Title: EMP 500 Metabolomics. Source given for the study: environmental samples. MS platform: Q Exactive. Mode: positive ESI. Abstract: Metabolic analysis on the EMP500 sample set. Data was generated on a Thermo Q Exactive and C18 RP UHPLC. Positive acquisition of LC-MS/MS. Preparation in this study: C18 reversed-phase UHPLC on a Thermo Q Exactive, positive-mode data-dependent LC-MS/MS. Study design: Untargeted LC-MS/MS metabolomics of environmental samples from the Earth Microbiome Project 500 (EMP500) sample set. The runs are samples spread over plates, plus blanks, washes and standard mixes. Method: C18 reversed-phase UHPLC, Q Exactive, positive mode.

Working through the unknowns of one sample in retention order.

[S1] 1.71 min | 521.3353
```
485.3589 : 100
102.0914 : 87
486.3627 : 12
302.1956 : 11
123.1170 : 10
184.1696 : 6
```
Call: Mass differences fit HCl to 485.3589. Low-mass fragments fit 123.1170 C9H15+, 102.0914 C5H12NO+.

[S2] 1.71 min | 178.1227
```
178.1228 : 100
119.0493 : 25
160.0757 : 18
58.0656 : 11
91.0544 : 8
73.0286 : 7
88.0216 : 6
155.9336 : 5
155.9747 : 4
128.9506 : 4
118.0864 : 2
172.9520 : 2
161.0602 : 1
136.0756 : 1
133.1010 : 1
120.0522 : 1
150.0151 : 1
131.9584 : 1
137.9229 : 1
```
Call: Composition C11H16NO+; not identified further. A better scan would help confirm this.

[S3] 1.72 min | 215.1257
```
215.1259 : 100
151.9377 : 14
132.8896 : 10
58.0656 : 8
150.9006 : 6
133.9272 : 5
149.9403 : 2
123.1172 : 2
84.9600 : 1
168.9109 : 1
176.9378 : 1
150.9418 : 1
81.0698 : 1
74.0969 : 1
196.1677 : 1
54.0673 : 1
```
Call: Composition C9H20NaO4+; not identified further. This ion alone may not settle the call.
